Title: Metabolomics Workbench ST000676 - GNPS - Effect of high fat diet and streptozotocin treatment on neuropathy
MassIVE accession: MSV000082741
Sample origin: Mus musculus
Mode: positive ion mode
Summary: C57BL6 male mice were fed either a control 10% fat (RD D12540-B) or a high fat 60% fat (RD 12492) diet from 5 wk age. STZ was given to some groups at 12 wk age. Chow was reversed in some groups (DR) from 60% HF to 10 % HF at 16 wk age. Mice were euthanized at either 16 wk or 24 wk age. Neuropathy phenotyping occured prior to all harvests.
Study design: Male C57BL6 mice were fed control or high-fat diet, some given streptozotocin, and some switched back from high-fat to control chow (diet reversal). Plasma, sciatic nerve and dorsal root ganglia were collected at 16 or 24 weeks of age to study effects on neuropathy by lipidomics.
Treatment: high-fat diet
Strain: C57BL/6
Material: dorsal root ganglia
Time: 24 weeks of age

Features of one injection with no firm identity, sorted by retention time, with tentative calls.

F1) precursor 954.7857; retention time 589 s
184.073 [6.1] <C5H15NO4P+>
609.484 [1.0]
766.602 [1.1]
766.651 [1.2]
767.612 [1.8]
793.724 [1.3]
793.751 [0.8]
796.602 [1.9]
809.654 [1.1]
812.609 [1.4]
848.798 [4.2] <C54H107NO3P+>
849.801 [37.2]
854.655 [1.0]
908.731 [0.9]
951.764 [0.8]
951.869 [1.0]
954.791 [100.0] <precursor>
What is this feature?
Tentatively the lipid PC 48:2 (C56H109NO8P, [M]+). Estimated probability 0.68.

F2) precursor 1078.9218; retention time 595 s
264.267 [2.5]
616.601 [13.2] <C41H78NO2+>
634.614 [10.9] <C41H80NO3+>
652.639 [2.0]
1060.914 [100.0] <C65H122NO9+ (loss of H2O)>
1078.931 [37.3] <precursor>
Identity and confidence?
Likely formula C65H123NO10 ([M+H]+, ion C65H124NO10+). Class: Sphingolipids. Estimated probability 0.97.
Candidates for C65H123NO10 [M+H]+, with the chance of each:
CCCCCCC=CCCCCCCCCCC(=O)OC1C(OCC(NC(=O)C(O)CCCCCCCCCCCCCCCCCCCCCC)C(O)C=CCCCCCCCCCCCC)OC(CO)C(O)C1O 23%
CCCCCCCCC=CCCCCCCCC(=O)OC1C(OCC(NC(=O)C(O)CCCCCCCCCCCCCCCCCCCCC)C(O)C=CCCCCCCCCCCCCC)OC(CO)C(O)C1O (in silico) 3%
other 74%

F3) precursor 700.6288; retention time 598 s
143.017 [13.0] <C6H7O2S+>
161.025 [2.5]
413.309 [28.2]
431.318 [2.4]
683.598 [100.0] <C42H83O4S+ (loss of NH3)>
700.629 [51.7] <precursor>
Identity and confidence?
[M+NH4]+ of C42H82O4S; a weak lead is octadecyl 3-(3-octadecoxy-3-oxopropyl)sulfanylpropanoate, CCCCCCCCCCCCCCCCCCOC(=O)CCSCCC(=O)OCCCCCCCCCCCCCCCCCC or something close to it. Estimated probability 0.52.
Candidates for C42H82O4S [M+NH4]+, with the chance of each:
octadecyl 3-(3-octadecoxy-3-oxopropyl)sulfanylpropanoate, CCCCCCCCCCCCCCCCCCOC(=O)CCSCCC(=O)OCCCCCCCCCCCCCCCCCC 52%
CC(C)CCCCCCCCCCCCCCCOC(=O)CCSCCC(=O)OCCCCCCCCCCCCCCCC(C)C 11%
other 37%
